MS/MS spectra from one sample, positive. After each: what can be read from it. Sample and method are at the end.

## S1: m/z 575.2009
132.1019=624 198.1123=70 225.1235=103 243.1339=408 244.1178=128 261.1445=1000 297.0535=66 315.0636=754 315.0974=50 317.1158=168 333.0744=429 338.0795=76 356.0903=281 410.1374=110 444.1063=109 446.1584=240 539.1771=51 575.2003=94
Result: Mass differences fit C5H7NO3 to 446.1584. Formula candidates: C31H31N2O9+, score 0.14. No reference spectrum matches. RT 1.0 min.

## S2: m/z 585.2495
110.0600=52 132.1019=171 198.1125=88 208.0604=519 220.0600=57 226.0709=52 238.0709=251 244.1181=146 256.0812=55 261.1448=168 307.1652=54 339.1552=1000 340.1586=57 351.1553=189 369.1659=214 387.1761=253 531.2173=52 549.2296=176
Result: Mass differences fit 2 H2O to 549.2296, C12H20O10 to 261.1448. Fragments: 387.1761 C17H27N2O8+, 208.0604 C10H10NO4+. C23H41N2O15+; most likely C23H40N2O15 as [M+H]+. No structure assigned. RT 1.0 min.

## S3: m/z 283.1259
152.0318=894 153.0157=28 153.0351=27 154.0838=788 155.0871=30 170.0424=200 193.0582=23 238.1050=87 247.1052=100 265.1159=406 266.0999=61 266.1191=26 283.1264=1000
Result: Mass differences fit H2O to 265.1159, 2 H2O to 247.1052, C5H7NO3 to 154.0838. Peaks explained: 154.0838 C6H13NNaO2+, 152.0318 C5H7NNaO3+. Tentatively gamma-Glutamylleucine, CC(C)CC(NC(=O)CCC(N)C(=O)O)C(=O)O or a related isomer (C11H20N2O5, [M+Na]+). Likely class: Carboxylic acids and derivatives. RT 1.0 min.
Candidates for C11H20N2O5 [M+Na]+, with the chance of each: gamma-Glutamylleucine, CC(C)CC(NC(=O)CCC(N)C(=O)O)C(=O)O, p=15%; gamma-Glu-Ile, CCC(C)C(NC(=O)CCC(N)C(=O)O)C(=O)O, p=5%; none of these, p=80%

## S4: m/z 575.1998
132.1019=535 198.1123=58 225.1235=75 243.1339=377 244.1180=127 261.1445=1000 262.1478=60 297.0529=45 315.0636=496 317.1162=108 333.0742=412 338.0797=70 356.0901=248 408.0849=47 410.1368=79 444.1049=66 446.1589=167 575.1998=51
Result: Mass differences fit C5H7NO3 to 446.1589. Small ions: 132.1019 C6H14NO2+. No confident formula. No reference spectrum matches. RT 1.1 min.

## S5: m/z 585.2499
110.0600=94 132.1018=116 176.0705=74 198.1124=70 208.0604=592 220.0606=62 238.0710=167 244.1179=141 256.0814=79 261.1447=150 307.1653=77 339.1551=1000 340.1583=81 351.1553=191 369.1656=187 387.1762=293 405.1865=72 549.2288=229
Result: Mass differences fit 2 H2O to 549.2288, C12H20O10 to 261.1447. Peaks explained: 549.2288 C23H37N2O13+, 387.1762 C17H27N2O8+, 261.1447 C11H21N2O5+, 244.1179 C11H18NO5+, 238.0710 C11H12NO5+, 208.0604 C10H10NO4+. C23H41N2O15+; most likely C23H40N2O15 as [M+H]+. No structure assigned. RT 1.2 min.

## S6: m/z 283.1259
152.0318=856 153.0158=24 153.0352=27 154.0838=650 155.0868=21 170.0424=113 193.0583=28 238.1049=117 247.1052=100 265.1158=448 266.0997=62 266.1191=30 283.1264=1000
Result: Mass differences fit H2O to 265.1158, 2 H2O to 247.1052, CH3NO to 238.1049, C5H7NO3 to 154.0838. Fragment formulas: 265.1158 C11H18N2NaO4+, 154.0838 C6H13NNaO2+, 152.0318 C5H7NNaO3+. Tentatively gamma-Glutamylleucine, CC(C)CC(NC(=O)CCC(N)C(=O)O)C(=O)O or a related isomer (C11H20N2O5, [M+Na]+). Likely class: Carboxylic acids and derivatives. RT 1.2 min.
Candidates for C11H20N2O5 [M+Na]+, with the chance of each: gamma-Glutamylleucine, CC(C)CC(NC(=O)CCC(N)C(=O)O)C(=O)O, p=15%; gamma-Glu-Ile, CCC(C)C(NC(=O)CCC(N)C(=O)O)C(=O)O, p=5%; none of these, p=80%

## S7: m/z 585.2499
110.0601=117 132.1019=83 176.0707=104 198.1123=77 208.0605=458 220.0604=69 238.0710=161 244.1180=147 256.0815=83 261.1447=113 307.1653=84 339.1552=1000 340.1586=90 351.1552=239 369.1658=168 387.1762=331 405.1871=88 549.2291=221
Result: Mass differences fit 2 H2O to 549.2291, C12H20O10 to 261.1447. Main product ions: 549.2291 C23H37N2O13+, 387.1762 C17H27N2O8+, 244.1180 C11H18NO5+, 238.0710 C11H12NO5+, 208.0605 C10H10NO4+, 110.0601 C6H8NO+. C23H41N2O15+; most likely C23H40N2O15 as [M+H]+. No structure assigned. RT 1.3 min.

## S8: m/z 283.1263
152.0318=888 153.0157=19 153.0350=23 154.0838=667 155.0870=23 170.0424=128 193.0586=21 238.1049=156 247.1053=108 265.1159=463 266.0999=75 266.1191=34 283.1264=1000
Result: Mass differences fit H2O to 265.1159, 2 H2O to 247.1053, CH3NO to 238.1049, C5H7NO3 to 154.0838. Peaks explained: 266.0999 C11H17NNaO5+, 265.1159 C11H18N2NaO4+, 238.1049 C10H17NNaO4+, 170.0424 C5H9NNaO4+, 154.0838 C6H13NNaO2+, 152.0318 C5H7NNaO3+. Tentatively gamma-Glutamylleucine, CC(C)CC(NC(=O)CCC(N)C(=O)O)C(=O)O or a related isomer (C11H20N2O5, [M+Na]+). RT 1.3 min.
Candidates for C11H20N2O5 [M+Na]+, with the chance of each: gamma-Glutamylleucine, CC(C)CC(NC(=O)CCC(N)C(=O)O)C(=O)O, p=15%; gamma-Glu-Ile, CCC(C)C(NC(=O)CCC(N)C(=O)O)C(=O)O, p=5%; none of these, p=80%

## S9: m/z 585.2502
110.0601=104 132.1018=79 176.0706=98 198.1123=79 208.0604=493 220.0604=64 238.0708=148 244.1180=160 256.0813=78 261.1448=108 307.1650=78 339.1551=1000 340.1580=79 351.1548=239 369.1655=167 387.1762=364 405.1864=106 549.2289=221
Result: Mass differences fit 2 H2O to 549.2289, C6H12O6 to 405.1864, C12H20O10 to 261.1448. Peaks explained: 549.2289 C23H37N2O13+, 387.1762 C17H27N2O8+, 261.1448 C11H21N2O5+, 244.1180 C11H18NO5+, 238.0708 C11H12NO5+, 208.0604 C10H10NO4+. C23H41N2O15+; most likely C23H40N2O15 as [M+H]+. No structure assigned. RT 1.3 min.

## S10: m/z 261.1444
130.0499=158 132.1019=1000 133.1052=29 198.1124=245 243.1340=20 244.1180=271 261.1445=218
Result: Mass differences fit NH3 to 244.1180, C5H7NO3 to 132.1019. Main product ions: 244.1180 C11H18NO5+, 198.1124 C10H16NO3+, 132.1019 C6H14NO2+, 130.0499 C5H8NO3+. Tentatively gamma-Glutamylleucine, CC(C)CC(NC(=O)CCC(N)C(=O)O)C(=O)O or a related isomer (C11H20N2O5, [M+H]+). Likely class: Carboxylic acids and derivatives. RT 1.4 min.
Candidates for C11H20N2O5 [M+H]+, with the chance of each: gamma-Glutamylleucine, CC(C)CC(NC(=O)CCC(N)C(=O)O)C(=O)O, p=67%; gamma-Glu-Ile, CCC(C)C(NC(=O)CCC(N)C(=O)O)C(=O)O, p=9%; none of these, p=24%

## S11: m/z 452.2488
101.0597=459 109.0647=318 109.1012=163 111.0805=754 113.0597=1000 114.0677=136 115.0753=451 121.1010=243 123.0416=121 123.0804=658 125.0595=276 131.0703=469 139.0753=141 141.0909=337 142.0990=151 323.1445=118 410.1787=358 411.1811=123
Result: Fragments: 131.0703 C6H11O3+, 123.0804 C8H11O+, 115.0753 C6H11O2+, 113.0597 C6H9O2+, 111.0805 C7H11O+, 101.0597 C5H9O2+. Ion formula probably C20H38NO10+. RT 6.4 min.

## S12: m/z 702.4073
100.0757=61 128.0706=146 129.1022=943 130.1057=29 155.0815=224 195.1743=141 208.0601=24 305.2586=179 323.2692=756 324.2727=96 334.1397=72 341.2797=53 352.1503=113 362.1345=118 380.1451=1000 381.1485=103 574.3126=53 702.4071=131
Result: Peaks explained: 323.2692 C19H35N2O2+, 129.1022 C6H13N2O+. Ion formula probably C36H56N5O9+. RT 7.4 min.

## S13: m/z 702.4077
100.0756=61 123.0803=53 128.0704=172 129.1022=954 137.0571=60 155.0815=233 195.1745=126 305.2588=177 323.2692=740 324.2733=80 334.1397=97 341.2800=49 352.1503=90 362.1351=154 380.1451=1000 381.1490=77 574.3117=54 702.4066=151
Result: Peaks explained: 323.2692 C19H35N2O2+, 155.0815 C7H11N2O2+, 129.1022 C6H13N2O+. Ion formula probably C36H56N5O9+. RT 7.5 min.

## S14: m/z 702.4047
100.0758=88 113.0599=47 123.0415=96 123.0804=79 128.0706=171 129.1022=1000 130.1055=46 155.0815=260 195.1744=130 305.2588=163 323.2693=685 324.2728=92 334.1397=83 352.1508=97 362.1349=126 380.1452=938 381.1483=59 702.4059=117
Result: Fragments: 323.2693 C19H35N2O2+, 155.0815 C7H11N2O2+, 129.1022 C6H13N2O+. Ion formula probably C36H56N5O9+. RT 7.5 min.

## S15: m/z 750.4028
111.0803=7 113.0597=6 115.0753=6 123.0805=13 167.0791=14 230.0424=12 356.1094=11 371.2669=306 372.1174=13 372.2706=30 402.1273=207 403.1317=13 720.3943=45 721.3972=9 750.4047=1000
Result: Mass differences fit CH2O to 720.3943. Formula candidates: C32H65NO16P+, score 0.18. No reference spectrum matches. RT 7.5 min.

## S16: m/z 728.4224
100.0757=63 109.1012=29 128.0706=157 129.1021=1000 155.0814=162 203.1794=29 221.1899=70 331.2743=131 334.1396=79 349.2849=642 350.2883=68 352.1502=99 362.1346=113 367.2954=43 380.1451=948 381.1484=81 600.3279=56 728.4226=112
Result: Peaks explained: 362.1346 C17H20N3O6+, 349.2849 C21H37N2O2+, 331.2743 C21H35N2O+, 155.0814 C7H11N2O2+, 129.1021 C6H13N2O+, 128.0706 C6H10NO2+. Ion formula probably C38H58N5O9+. RT 7.5 min.

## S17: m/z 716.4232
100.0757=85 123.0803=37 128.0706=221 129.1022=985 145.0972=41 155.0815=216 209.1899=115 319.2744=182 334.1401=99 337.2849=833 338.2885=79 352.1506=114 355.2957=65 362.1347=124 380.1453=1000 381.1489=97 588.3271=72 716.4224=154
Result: Formula candidates: C42H58N3O7+, score 0.08. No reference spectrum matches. RT 7.6 min.

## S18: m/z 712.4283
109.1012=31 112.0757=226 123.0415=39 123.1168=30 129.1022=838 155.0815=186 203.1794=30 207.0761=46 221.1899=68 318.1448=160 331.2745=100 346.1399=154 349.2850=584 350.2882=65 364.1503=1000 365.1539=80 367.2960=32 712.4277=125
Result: Ion formula probably C38H58N5O8+. Another ion of the same compound would help confirm this. RT 7.6 min.

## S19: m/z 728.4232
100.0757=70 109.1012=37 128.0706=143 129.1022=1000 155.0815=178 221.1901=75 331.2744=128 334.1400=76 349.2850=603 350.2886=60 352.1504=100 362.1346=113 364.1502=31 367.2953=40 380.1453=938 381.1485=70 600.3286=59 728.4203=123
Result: Assigned ions: 349.2850 C21H37N2O2+, 155.0815 C7H11N2O2+, 129.1022 C6H13N2O+. Ion formula probably C38H58N5O9+. RT 7.6 min.

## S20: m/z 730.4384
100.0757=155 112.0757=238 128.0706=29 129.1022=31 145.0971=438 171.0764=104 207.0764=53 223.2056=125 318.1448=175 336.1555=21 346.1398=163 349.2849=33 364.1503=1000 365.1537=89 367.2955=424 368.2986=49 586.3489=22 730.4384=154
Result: Ion formula probably C38H60N5O9+. A better scan would help confirm this. RT 7.6 min.

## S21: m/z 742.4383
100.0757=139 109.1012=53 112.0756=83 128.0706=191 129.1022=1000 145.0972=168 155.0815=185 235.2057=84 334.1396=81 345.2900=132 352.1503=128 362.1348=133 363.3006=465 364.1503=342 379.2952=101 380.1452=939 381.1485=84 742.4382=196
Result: Fragments: 364.1503 C17H22N3O6+, 363.3006 C22H39N2O2+, 155.0815 C7H11N2O2+, 145.0972 C6H13N2O2+, 129.1022 C6H13N2O+, 128.0706 C6H10NO2+. Ion formula probably C39H60N5O9+. RT 7.6 min.

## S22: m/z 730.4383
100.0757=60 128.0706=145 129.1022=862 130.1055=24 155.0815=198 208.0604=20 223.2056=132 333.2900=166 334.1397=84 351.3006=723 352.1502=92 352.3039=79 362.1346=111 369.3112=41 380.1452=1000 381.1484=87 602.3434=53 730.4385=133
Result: C38H60N5O9+; most likely C38H59N5O9 as [M+H]+. No structure assigned. RT 7.7 min.

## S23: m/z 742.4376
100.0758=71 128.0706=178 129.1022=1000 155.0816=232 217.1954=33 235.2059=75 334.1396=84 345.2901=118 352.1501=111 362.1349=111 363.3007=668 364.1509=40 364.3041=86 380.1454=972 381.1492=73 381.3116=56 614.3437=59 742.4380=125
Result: Main product ions: 363.3007 C22H39N2O2+, 352.1501 C16H22N3O6+, 345.2901 C22H37N2O+, 155.0816 C7H11N2O2+, 129.1022 C6H13N2O+, 128.0706 C6H10NO2+. Ion formula probably C39H60N5O9+. RT 7.7 min.

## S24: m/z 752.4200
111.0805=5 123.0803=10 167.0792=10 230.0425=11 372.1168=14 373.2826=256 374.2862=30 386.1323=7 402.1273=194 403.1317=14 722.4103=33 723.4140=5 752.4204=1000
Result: Mass differences fit CH2O to 722.4103. C38H59N5NaO9+; most likely C38H59N5O9 as [M+Na]+. No structure assigned. Another ion of the same compound would help confirm this. RT 7.7 min.

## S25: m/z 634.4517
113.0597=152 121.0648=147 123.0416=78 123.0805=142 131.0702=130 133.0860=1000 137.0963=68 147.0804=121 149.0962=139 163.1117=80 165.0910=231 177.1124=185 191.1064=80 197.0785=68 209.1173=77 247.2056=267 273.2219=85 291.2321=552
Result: Main product ions: 291.2321 C19H31O2+, 247.2056 C17H27O+, 177.1124 C8H17O4+, 165.0910 C10H13O2+, 133.0860 C6H13O3+, 113.0597 C6H9O2+. [M+NH4]+ of C33H60O10; best candidate, uncertain: Nonoxynol-9, CCCCCCCCCc1ccc(OCCOCCOCCOCCOCCOCCOCCOCCOCCO)cc1. Likely class: Phenol ethers. RT 7.7 min.
Candidates for C33H60O10 [M+NH4]+, with the chance of each: Nonoxynol-9, CCCCCCCCCc1ccc(OCCOCCOCCOCCOCCOCCOCCOCCOCCO)cc1, p=63%; CCC(C)CC(C)(CC)c1ccc(OCCOCCOCCOCCOCCOCCOCCOCCOCCO)cc1, p=6%; CCC(C)CCC(CC)c1ccc(OCCOCCOCCOCCOCCOCCOCCOCCOCCO)cc1, p=5%; CCCCCCC(C)(C)c1ccc(OCCOCCOCCOCCOCCOCCOCCOCCOCCO)cc1, p=4%; none of these, p=22%

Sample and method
Sample origin: Streptomyces sp.
Mass spectrometer: Q Exactive
Study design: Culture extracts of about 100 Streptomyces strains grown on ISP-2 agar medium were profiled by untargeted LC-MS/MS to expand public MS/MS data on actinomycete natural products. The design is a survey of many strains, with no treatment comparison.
Run details: medium: ISP-2 agar; method: C18 reversed phase, positive mode DDA, Q Exactive; extract: methanol; material: culture extract; time: 14 days
Project: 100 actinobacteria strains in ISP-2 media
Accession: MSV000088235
